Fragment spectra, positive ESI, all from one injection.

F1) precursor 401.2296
303.1563 100 C16H24NaO4+ loss of C6H10O
189.1637 57 C14H21+
133.1011 33
74.0970 29
95.0859 27 C7H11+
147.1167 26
119.0856 25 C9H11+
304.1598 22
81.0704 21 C6H9+
107.0858 20 C8H11+
121.1013 16
93.0702 15 C7H9+
135.1169 15 C10H15+
105.0702 15 C8H9+
109.1015 14 C8H13+
161.1324 12 C12H17+
69.0705 10 C5H9+
55.0549 9 C4H7+
57.0705 9 C4H9+
190.1669 8
145.1010 7
91.0545 7 C7H7+
Interpretation: Ion C22H34NaO5+, likely [M+Na]+ of C22H34O5; structure open. tR 579 s.

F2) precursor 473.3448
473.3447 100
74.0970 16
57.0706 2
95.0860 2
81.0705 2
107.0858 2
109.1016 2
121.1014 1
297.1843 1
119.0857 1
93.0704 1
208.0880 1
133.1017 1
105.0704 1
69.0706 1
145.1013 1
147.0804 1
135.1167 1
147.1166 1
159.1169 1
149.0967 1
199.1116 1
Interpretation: Best ion formula, uncertain: C24H50NaO7+. This ion alone may not settle the call. tR 579 s.

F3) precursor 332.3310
91.0547 100 C7H7+
332.3308 77 C23H42N+ precursor
58.0658 43 C3H8N+
240.2683 36 C16H34N+ loss of C7H8
269.1897 8
92.0580 7
241.2717 7
57.0706 7 C4H9+
315.1948 7
287.1998 7
121.1013 7
107.0857 7 C8H11+
95.0859 6 C7H11+
119.0857 5 C9H11+
271.2052 5
71.0862 5 C5H11+
81.0704 5 C6H9+
109.1014 5 C8H13+
159.1168 5
147.1167 4
93.0702 4 C7H9+
133.1015 4
Interpretation: Likely Benzyl-dimethyl-tetradecylammonium, CCCCCCCCCCCCCC[N+](C)(C)Cc1ccccc1 or a close isomer (C23H42N, [M]+). Likely class: Benzene and substituted derivatives. tR 580 s.
Possible structures for C23H42N [M]+ (probability): Benzyl-dimethyl-tetradecylammonium, CCCCCCCCCCCCCC[N+](C)(C)Cc1ccccc1 0.88; other 0.12

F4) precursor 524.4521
74.0970 100
89.0601 18
57.0706 18 C4H9+
103.0393 9 C4H7O3+
71.0861 9 C5H11+
133.0860 8
85.1017 5 C6H13+
95.0859 5 C7H11+
81.0704 4 C6H9+
107.0858 4 C8H11+
93.0703 4 C7H9+
75.1003 4
121.1014 4
109.1013 4
133.1008 3
87.0444 3
69.0704 3
119.0856 3
59.0498 3
105.0700 2
135.1165 2
85.0652 2
Interpretation: The ion is C28H62NO7+. Likely class: Organooxygen compounds. This scan alone may not settle the call. tR 580 s.

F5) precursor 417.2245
74.0970 100
139.1117 81 C9H15O+
305.2448 63
81.0704 49 C6H9+
109.1015 47 C8H13+
95.0859 45 C7H11+
93.0703 36 C7H9+
147.1169 35
105.0703 34 C8H9+
107.0858 34 C8H11+
119.0857 33 C9H11+
69.0705 33 C5H9+
145.1013 31
121.1015 29
133.1015 29
57.0706 28 C4H9+
159.1167 27
123.1170 25 C9H15+
71.0497 24 C4H7O+
135.1168 24 C10H15+
199.1477 23 C15H19+
71.0862 23 C5H11+
Interpretation: Ion C22H34NaO6+, likely [M+Na]+ of C22H34O6; structure open. tR 581 s.

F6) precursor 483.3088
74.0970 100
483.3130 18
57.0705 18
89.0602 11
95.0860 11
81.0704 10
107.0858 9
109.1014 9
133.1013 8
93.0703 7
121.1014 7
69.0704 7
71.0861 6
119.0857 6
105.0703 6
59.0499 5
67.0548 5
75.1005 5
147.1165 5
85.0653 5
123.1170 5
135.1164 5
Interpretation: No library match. Formula: undetermined. Small ions: 119.0857 C9H11+, 109.1014 C8H13+, 107.0858 C8H11+, 105.0703 C8H9+, 95.0860 C7H11+, 93.0703 C7H9+, 89.0602 C4H9O2+, 81.0704 C6H9+, 74.0970 C4H12N+, 71.0861 C5H11+, 69.0704 C5H9+. tR 581 s.

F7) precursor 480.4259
74.0970 100
57.0706 16 C4H9+
89.0602 13
71.0862 7 C5H11+
95.0859 6 C7H11+
109.1015 6 C8H13+
107.0859 6 C8H11+
422.2468 6
133.0862 6
81.0705 6 C6H9+
93.0703 5 C7H9+
133.1011 5
121.1013 4
75.1003 4
119.0858 4 C9H11+
69.0705 4
143.1067 3
85.1017 3
105.0700 3
135.1172 3
85.0652 3
125.0965 3
Interpretation: Best ion formula, uncertain: C26H58NO6+. Likely class: Organooxygen compounds. This scan alone may not settle the call. tR 582 s.

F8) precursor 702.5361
89.0602 100 C4H9O2+
133.0860 47
74.0970 40
177.1121 11 C8H17O4+
136.0618 10
87.0446 9 C4H7O2+
57.0705 8 C4H9+
90.0636 6
107.0858 3
95.0860 3
81.0705 3
134.0892 3
121.1013 3
93.0702 3
109.1014 3
59.0498 3
122.0813 3
119.0859 3
131.0706 3
73.0656 2
149.0961 2
71.0862 2
Interpretation: Best ion formula, uncertain: C35H76NO12+. tR 583 s.

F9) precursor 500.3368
74.0970 100
315.1953 45 C20H27O3+
95.0859 11 C7H11+
57.0706 11 C4H9+
316.1986 10
81.0704 10 C6H9+
109.1014 9 C8H13+
93.0704 9 C7H9+
107.0858 9 C8H11+
121.1013 9
133.1010 9
147.0806 7 C10H11O+
119.0859 6 C9H11+
105.0702 6 C8H9+
69.0705 6 C5H9+
161.0965 6 C11H13O+
177.1633 5 C13H21+
135.1168 5 C10H15+
149.0959 5 C10H13O+
123.1171 5 C9H15+
145.1012 5
147.1164 5
Interpretation: Best ion formula, uncertain: C30H46NO5+. tR 583 s.

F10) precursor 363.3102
89.0602 100
57.0706 52 C4H9+
71.0861 37 C5H11+
95.0859 25 C7H11+
91.0547 24 C7H7+
81.0704 23 C6H9+
133.0862 21
85.1016 18 C6H13+
109.1013 18 C8H13+
74.0969 17
69.0705 15 C5H9+
107.0860 15 C8H11+
121.1012 15
93.0703 14 C7H9+
119.0854 11 C9H11+
67.0550 10 C5H7+
83.0858 10 C6H11+
133.1010 10
135.1169 10 C10H15+
331.1328 9
105.0702 9 C8H9+
55.0550 9 C4H7+
Interpretation: [M+H]+ of C20H42O5; a weak lead is 3,6,9,12-Tetraoxatetracosan-1-ol, CCCCCCCCCCCCOCCOCCOCCOCCO or something close to it. Likely class: Organooxygen compounds. This scan alone may not settle the call. tR 584 s.
Possible structures for C20H42O5 [M+H]+ (probability): 3,6,9,12-Tetraoxatetracosan-1-ol, CCCCCCCCCCCCOCCOCCOCCOCCO 0.59; 2-[2-[2-[2-(3-methylundecoxy)ethoxy]ethoxy]ethoxy]ethanol, CCCCCCCCC(C)CCOCCOCCOCCOCCO 0.04; 2-[2-[2-[2-(5-methylundecoxy)ethoxy]ethoxy]ethoxy]ethanol, CCCCCCC(C)CCCCOCCOCCOCCOCCO 0.03; other 0.34

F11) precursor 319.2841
89.0602 100
57.0705 49 C4H9+
71.0861 34 C5H11+
95.0859 22 C7H11+
85.1017 21 C6H13+
121.1013 20
81.0704 19 C6H9+
93.0703 18 C7H9+
109.1014 16 C8H13+
107.0858 15 C8H11+
119.0857 14 C9H11+
69.0705 13 C5H9+
133.1014 11
151.0969 11 C6H15O4+
105.0701 10 C8H9+
133.0862 10
135.1168 10 C10H15+
161.1322 9 C12H17+
147.1167 9
159.1166 8
145.1012 8
123.1168 8 C9H15+
Interpretation: Likely Triethylene Glycol Monododecyl Ether, CCCCCCCCCCCCOCCOCCOCCO or a close isomer (C18H38O4, [M+H]+). Likely class: Organooxygen compounds. tR 584 s.
Possible structures for C18H38O4 [M+H]+ (probability): Triethylene Glycol Monododecyl Ether, CCCCCCCCCCCCOCCOCCOCCO 0.76; other 0.24

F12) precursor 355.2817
355.2819 100 C19H40NaO4+ precursor
216.1021 7
95.0859 7 C7H11+
151.0756 7
74.0970 6
81.0704 6 C6H9+
109.1014 6 C8H13+
69.0706 5 C5H9+
105.0704 5 C8H9+
83.0860 5 C6H11+
107.0860 4 C8H11+
57.0707 4 C4H9+
119.0858 4 C9H11+
253.1586 4
145.1008 4
93.0706 4 C7H9+
121.1011 3
339.2317 3
147.1166 3
159.1167 3
71.0495 3 C4H7O+
219.1886 3
Interpretation: Ion C19H40NaO4+, likely [M+Na]+ of C19H40O4; structure open. This ion alone may not settle the call. tR 586 s.

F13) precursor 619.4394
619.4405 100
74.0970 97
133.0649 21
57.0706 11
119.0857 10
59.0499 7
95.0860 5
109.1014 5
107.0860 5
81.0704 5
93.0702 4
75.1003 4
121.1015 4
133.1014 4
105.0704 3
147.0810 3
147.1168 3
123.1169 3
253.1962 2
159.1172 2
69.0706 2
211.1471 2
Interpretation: Best ion formula, uncertain: C31H64NaO10+. This ion alone may not settle the call. tR 586 s.

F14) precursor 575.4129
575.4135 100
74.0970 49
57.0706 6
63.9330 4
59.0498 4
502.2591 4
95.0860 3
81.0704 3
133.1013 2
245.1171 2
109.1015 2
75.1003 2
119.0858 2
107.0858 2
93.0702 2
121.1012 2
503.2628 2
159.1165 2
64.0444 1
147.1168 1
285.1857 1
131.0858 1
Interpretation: Best ion formula, uncertain: C29H60NaO9+. This ion alone may not settle the call. tR 587 s.

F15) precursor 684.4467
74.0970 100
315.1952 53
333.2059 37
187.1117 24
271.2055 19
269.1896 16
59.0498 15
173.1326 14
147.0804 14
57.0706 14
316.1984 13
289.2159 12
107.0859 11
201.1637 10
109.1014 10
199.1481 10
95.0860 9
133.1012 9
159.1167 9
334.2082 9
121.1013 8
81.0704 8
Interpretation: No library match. Ranked ion formulas (unconfirmed): C40H62NO8+ (score 0.70, explains 83%). The first would be C40H61NO8 as [M+H]+. If C40H62NO8+: assigned ions: 333.2059 C20H29O4+, 315.1952 C20H27O3+, 289.2159 C19H29O2+, 271.2055 C19H27O+, 269.1896 C19H25O+, 201.1637 C15H21+, 199.1481 C15H19+, 187.1117 C13H15O+, 173.1326 C13H17+, 147.0804 C10H11O+, 109.1014 C8H13+, 107.0859 C8H11+, 95.0860 C7H11+, 81.0704 C6H9+, 74.0970 C4H12N+, 59.0498 C3H7O+, 57.0706 C4H9+. tR 588 s.

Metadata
Source given for the study: environmental samples
Acquired on: Q Exactive HF
Preparation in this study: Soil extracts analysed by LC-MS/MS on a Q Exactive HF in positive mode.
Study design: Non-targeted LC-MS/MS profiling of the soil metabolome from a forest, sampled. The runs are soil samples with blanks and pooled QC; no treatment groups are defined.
Method: positive mode LC-MS/MS, Q Exactive HF
Setting: forest
Material: forest soil
Data set: Tuebingen Forest Soil Meta-Metabolome
